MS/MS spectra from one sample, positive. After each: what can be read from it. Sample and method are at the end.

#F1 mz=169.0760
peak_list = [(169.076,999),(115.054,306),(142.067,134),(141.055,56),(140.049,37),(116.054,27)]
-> [M+H]+ of C11H8N2; best candidate, uncertain: Norharman, c1ccc2c(c1)[nH]c1cnccc12. It comes off at 3.4 min.
Candidates for C11H8N2 [M+H]+, with the chance of each: Norharman, c1ccc2c(c1)[nH]c1cnccc12 (0.52); 5-Carboline, c1ccc2c(c1)[nH]c1ccncc12 (0.04); not listed (0.44)
Assigned peaks: 115.054 = C9H7+ (loss of C2H2N2); 140.049 = C10H6N+ (loss of CH3N); 169.076 = precursor

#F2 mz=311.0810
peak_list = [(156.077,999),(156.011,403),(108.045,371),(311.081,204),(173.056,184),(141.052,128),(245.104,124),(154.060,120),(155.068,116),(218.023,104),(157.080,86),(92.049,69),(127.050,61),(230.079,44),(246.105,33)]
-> [M+H]+ of C12H14N4O4S, probably Sulfadimethoxine, COc1cc(NS(=O)(=O)c2ccc(N)cc2)nc(OC)n1. Class: Benzene and substituted derivatives. It comes off at 4.7 min.
Candidates for C12H14N4O4S [M+H]+, with the chance of each: Sulfadimethoxine, COc1cc(NS(=O)(=O)c2ccc(N)cc2)nc(OC)n1 (0.78); sulphamoprine, COc1cc(OC)nc(NS(=O)(=O)c2ccc(N)cc2)n1 (0.09); Sulfadoxine, COc1ncnc(NS(=O)(=O)c2ccc(N)cc2)c1OC (0.05); not listed (0.08)
Assigned peaks: 92.049 = C6H6N+ (piece *c1ccc(N)cc1); 108.045 = C6H6NO+; 127.050 = C5H7N2O2+ (loss of C7H8N2O2S); 154.060 = C6H8N3O2+ (piece *Nc1cc(OC)nc(OC)n1); 156.011 = C6H6NO2S+ (piece *S(=O)(=O)c1ccc(N)cc1); 156.077 = C6H10N3O2+ (piece *Nc1cc(OC)nc(OC)n1); 173.056 = C6H9N2O4+ (loss of C6H6N2S); 218.023 = C6H8N3O4S+ (piece *S(=O)(=O)Nc1cc(OC)nc(OC)n1); 245.104 = C12H13N4O2+ (loss of H2O2S); 311.081 = precursor

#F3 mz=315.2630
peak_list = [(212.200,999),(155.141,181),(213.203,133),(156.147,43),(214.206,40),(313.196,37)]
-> [M+H]+ of C17H34N2O3; best candidate, uncertain: 2-[3-(decanoylamino)propyl-dimethylazaniumyl]acetate, CCCCCCCCCC(=O)NCCC[N+](C)(C)CC(=O)[O-]. It comes off at 5.4 min.
Candidates for C17H34N2O3 [M+H]+, with the chance of each: 2-[3-(decanoylamino)propyl-dimethylazaniumyl]acetate, CCCCCCCCCC(=O)NCCC[N+](C)(C)CC(=O)[O-] (0.53); not listed (0.47)
Assigned peaks: 212.200 = C13H26NO+ (loss of C4H9NO2)

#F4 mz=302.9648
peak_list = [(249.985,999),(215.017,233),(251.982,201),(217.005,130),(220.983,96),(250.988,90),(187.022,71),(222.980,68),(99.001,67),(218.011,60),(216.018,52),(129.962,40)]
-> Candidate ion formulas, none certain: C12H9Cl2O3S+, score 0.09. It comes off at 5.7 min.

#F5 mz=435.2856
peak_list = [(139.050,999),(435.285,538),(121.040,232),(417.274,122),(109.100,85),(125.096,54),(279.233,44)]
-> C24H39N2O5+; most likely C24H38N2O5 as [M+H]+. No structure assigned. It comes off at 6.4 min.
Candidates for C24H38N2O5 [M+H]+, with the chance of each: O=C(O)CCCCCCCCCCCCCCCCC(=O)Nc1ncccc1C(=O)O (in silico) (0.11); not listed (0.89)
Assigned peaks: 109.100 = C8H13+; 121.040 = C6H5N2O+; 125.096 = C8H13O+; 139.050 = C6H7N2O2+; 279.233 = C18H31O2+ (loss of C6H8N2O3); 417.274 = C24H37N2O4+ (loss of H2O); 435.285 = precursor

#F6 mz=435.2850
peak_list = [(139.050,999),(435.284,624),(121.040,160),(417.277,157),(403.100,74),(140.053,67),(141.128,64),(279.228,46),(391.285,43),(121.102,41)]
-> C24H39N2O5+; most likely C24H38N2O5 as [M+H]+. No structure assigned. It comes off at 6.5 min.
Candidates for C24H38N2O5 [M+H]+, with the chance of each: O=C(O)CCCCCCCCCCCCCCCCC(=O)Nc1ncccc1C(=O)O (in silico) (0.11); not listed (0.89)
Assigned peaks: 121.040 = C6H5N2O+; 121.102 = C9H13+; 139.050 = C6H7N2O2+; 141.128 = C9H17O+; 417.277 = C24H37N2O4+ (loss of H2O); 435.284 = precursor

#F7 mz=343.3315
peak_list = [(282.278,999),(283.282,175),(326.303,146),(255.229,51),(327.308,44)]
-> C20H43N2O2+; most likely C20H42N2O2 as [M+H]+. No structure assigned. It comes off at 7.5 min.
Candidates for C20H42N2O2 [M+H]+, with the chance of each: N-[2-(2-hydroxyethylamino)ethyl]hexadecanamide, CCCCCCCCCCCCCCCC(=O)NCCNCCO (0.30); CCCCCCCCCCCCCCCC(=O)N(CCN)CCO (in silico) (0.09); not listed (0.61)
Assigned peaks: 282.278 = C18H36NO+ (loss of C2H7NO); 326.303 = C20H40NO2+ (loss of NH3)

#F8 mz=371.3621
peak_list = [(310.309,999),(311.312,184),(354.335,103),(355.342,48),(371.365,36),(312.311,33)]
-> C22H47N2O2+; most likely C22H46N2O2 as [M+H]+. No structure assigned. It comes off at 8.2 min.
Candidates for C22H46N2O2 [M+H]+, with the chance of each: N-[2-(2-hydroxyethylamino)ethyl]octadecanamide, CCCCCCCCCCCCCCCCCC(=O)NCCNCCO (0.30); N-(2-aminoethyl)-N-(2-hydroxyethyl)octadecanamide, CCCCCCCCCCCCCCCCCC(=O)N(CCN)CCO (0.03); not listed (0.67)
Assigned peaks: 310.309 = C20H40NO+ (loss of C2H7NO); 354.335 = C22H44NO2+ (loss of NH3); 371.365 = precursor

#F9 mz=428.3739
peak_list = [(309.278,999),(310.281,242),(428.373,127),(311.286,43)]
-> Tentatively CCCCCCCCC=CCCCCCCCC(=O)OCC[N+](C)(CCO)CCO or a related isomer (C25H50NO4, [M]+). It comes off at 8.3 min.
Candidates for C25H50NO4 [M]+, with the chance of each: CCCCCCCCC=CCCCCCCCC(=O)OCC[N+](C)(CCO)CCO (0.59); not listed (0.41)
Assigned peaks: 309.278 = C20H37O2+ (loss of C5H13NO2); 428.373 = precursor

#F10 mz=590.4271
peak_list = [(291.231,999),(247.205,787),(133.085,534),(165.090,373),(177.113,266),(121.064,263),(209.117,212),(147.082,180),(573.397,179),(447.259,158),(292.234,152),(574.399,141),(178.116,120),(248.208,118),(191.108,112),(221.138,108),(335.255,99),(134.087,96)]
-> Tentatively CCCCCCCCCc1ccc(OCCOCCOCCOCCOCCOCCOCCOCCO)cc1 or a related isomer (C31H56O9, [M+NH4]+). Class: Benzene and substituted derivatives. It comes off at 8.4 min.
Candidates for C31H56O9 [M+NH4]+, with the chance of each: CCCCCCC(C)(C)c1ccc(OCCOCCOCCOCCOCCOCCOCCOCCO)cc1 (0.19); CCCCCCCCCc1ccc(OCCOCCOCCOCCOCCOCCOCCOCCO)cc1 (0.19); not listed (0.62)
Assigned peaks: 121.064 = C8H9O+; 147.082 = C10H11O+; 165.090 = C10H13O2+; 191.108 = C12H15O2+; 209.117 = C12H17O3+; 247.205 = C17H27O+; 291.231 = C19H31O2+; 447.259 = C22H39O9+ (loss of C9H21N); 573.397 = C31H57O9+ (loss of NH3); 574.399 = C30H56NO9+ (loss of CH4)

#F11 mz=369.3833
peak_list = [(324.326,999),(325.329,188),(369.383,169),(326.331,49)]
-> [M+H]+ of C23H48N2O; probably Stearamidopropyl dimethylamine, CCCCCCCCCCCCCCCCCC(=O)NCCCN(C)C or a near isomer. Class: Fatty Acyls. It comes off at 8.6 min.
Candidates for C23H48N2O [M+H]+, with the chance of each: Stearamidopropyl dimethylamine, CCCCCCCCCCCCCCCCCC(=O)NCCCN(C)C (0.80); not listed (0.20)
Assigned peaks: 324.326 = C21H42NO+ (loss of C2H7N); 369.383 = precursor

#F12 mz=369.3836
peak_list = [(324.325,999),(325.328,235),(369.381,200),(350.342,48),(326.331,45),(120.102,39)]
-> [M+H]+ of C23H48N2O; probably Stearamidopropyl dimethylamine, CCCCCCCCCCCCCCCCCC(=O)NCCCN(C)C or a near isomer. Class: Fatty Acyls. It comes off at 8.6 min.
Candidates for C23H48N2O [M+H]+, with the chance of each: Stearamidopropyl dimethylamine, CCCCCCCCCCCCCCCCCC(=O)NCCCN(C)C (0.80); not listed (0.20)
Assigned peaks: 324.325 = C21H42NO+ (loss of C2H7N); 369.381 = precursor

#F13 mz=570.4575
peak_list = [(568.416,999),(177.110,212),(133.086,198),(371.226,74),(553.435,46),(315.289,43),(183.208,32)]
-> C29H64NO9+; most likely C29H60O9 as [M+NH4]+. No structure assigned. It comes off at 9.1 min.

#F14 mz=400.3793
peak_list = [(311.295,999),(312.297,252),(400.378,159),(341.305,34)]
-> Tentatively 2-hydroxyethyl-dimethyl-(2-octadecanoyloxyethyl)azanium, CCCCCCCCCCCCCCCCCC(=O)OCC[N+](C)(C)CCO or a related isomer (C24H50NO3, [M]+). It comes off at 9.1 min.
Candidates for C24H50NO3 [M]+, with the chance of each: 2-hydroxyethyl-dimethyl-(2-octadecanoyloxyethyl)azanium, CCCCCCCCCCCCCCCCCC(=O)OCC[N+](C)(C)CCO (0.59); not listed (0.41)
Assigned peaks: 311.295 = C20H39O2+ (loss of C4H11NO); 400.378 = precursor

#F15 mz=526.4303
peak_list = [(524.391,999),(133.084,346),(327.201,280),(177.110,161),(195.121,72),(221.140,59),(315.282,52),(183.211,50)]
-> C27H60NO8+; most likely C27H56O8 as [M+NH4]+. No structure assigned. Some main peaks are unassigned, so the spectrum may be mixed. It comes off at 9.1 min.

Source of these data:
Species named by the depositors: Homo sapiens
Instrument: maXis
Preparation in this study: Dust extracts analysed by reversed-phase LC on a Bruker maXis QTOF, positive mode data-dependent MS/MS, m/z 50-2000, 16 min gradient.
Health: no asthma
Material: child mattress dust
Title: Mattress Dust
